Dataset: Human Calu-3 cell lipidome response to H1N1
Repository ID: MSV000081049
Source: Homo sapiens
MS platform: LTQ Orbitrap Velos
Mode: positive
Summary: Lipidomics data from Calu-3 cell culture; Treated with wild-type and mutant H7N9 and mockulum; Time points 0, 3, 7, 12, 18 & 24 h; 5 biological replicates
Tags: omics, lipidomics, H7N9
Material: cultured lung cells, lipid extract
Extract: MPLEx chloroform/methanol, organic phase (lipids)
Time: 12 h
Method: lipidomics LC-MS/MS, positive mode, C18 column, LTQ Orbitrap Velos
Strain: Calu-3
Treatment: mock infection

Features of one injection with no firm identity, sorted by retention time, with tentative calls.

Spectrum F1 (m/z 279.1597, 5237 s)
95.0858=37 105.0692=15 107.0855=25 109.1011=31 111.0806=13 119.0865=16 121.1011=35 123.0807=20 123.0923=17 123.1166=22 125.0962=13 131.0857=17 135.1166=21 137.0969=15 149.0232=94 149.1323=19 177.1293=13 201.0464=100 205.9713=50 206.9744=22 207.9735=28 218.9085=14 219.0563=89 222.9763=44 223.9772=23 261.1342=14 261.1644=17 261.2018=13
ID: Ion formula probably C16H23O4+.

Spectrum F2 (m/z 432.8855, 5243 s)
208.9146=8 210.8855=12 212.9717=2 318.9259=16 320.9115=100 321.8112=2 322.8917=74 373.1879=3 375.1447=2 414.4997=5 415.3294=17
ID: Reads as inorganic or metal-containing ion. This scan alone may not settle the call.

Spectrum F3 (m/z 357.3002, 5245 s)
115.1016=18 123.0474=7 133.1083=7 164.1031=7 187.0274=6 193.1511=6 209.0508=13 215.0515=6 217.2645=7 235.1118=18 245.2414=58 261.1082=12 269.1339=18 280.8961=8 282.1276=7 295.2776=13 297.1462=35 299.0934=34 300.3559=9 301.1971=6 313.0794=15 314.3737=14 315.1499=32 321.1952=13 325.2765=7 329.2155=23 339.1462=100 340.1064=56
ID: Ion formula probably C21H41O4+. This scan alone may not settle the call.

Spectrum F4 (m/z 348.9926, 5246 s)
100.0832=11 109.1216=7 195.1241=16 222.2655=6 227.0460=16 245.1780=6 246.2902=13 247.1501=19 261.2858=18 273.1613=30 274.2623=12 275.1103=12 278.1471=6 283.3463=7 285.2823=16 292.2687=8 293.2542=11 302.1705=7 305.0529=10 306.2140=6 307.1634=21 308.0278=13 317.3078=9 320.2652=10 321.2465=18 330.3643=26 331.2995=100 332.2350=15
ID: Reads as inorganic or metal-containing ion. This scan alone may not settle the call.

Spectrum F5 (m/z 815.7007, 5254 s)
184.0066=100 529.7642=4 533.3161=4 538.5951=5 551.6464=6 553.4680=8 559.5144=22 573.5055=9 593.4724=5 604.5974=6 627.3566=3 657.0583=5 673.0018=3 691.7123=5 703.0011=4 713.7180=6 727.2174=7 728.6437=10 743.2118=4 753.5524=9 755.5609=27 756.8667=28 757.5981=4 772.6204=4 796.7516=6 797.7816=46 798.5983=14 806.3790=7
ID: Ion formula probably C47H96N2O6P+.

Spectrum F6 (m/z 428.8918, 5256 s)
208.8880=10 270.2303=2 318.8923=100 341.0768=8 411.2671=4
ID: Composition C9H16Cl6O4P+; not identified further. This scan alone may not settle the call.

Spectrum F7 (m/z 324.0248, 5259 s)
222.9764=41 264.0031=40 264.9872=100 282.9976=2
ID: Reads as inorganic or metal-containing ion. This scan alone may not settle the call.

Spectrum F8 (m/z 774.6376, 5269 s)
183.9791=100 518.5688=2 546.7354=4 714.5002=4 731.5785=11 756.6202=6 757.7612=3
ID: Ion formula probably C44H89NO7P+.

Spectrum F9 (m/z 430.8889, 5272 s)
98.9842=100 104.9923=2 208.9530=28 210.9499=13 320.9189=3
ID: Reads as inorganic or metal-containing ion.

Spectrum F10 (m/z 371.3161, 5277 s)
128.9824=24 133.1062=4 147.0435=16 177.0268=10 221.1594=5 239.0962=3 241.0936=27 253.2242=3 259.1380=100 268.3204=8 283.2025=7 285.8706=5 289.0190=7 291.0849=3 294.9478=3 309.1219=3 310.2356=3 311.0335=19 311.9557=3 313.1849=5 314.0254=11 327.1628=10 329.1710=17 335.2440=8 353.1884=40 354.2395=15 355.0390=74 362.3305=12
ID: Composition C22H43O4+; not identified further. This scan alone may not settle the call. Much of the strong signal is not assigned to this ion.

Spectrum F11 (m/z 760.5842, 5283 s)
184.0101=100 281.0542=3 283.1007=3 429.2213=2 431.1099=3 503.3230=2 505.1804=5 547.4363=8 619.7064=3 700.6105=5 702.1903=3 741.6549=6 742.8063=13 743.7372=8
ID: Ion formula probably C42H83NO8P+. This scan alone may not settle the call.

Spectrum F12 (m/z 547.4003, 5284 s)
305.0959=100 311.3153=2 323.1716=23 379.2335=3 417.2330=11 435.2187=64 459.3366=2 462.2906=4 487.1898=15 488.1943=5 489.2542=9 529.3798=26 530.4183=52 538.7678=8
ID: Composition C33H55O6+; not identified further. This scan alone may not settle the call. Much of the strong signal is not assigned to this ion.

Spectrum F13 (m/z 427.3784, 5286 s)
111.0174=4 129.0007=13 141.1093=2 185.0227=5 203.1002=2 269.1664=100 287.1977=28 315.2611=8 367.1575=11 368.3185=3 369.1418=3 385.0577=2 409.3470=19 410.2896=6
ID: Composition C26H51O4+; not identified further. This scan alone may not settle the call. Much of the strong signal is not assigned to this ion.

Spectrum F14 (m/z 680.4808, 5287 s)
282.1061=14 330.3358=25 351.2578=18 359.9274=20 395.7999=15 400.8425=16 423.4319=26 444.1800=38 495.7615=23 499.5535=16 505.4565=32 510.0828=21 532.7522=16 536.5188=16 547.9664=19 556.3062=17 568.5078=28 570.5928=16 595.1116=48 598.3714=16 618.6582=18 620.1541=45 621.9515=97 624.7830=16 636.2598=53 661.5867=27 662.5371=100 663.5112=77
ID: Ion formula probably C42H67NO4P+. This ion alone may not settle the call.

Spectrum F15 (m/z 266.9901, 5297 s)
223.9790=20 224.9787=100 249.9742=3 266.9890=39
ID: Reads as inorganic or metal-containing ion.
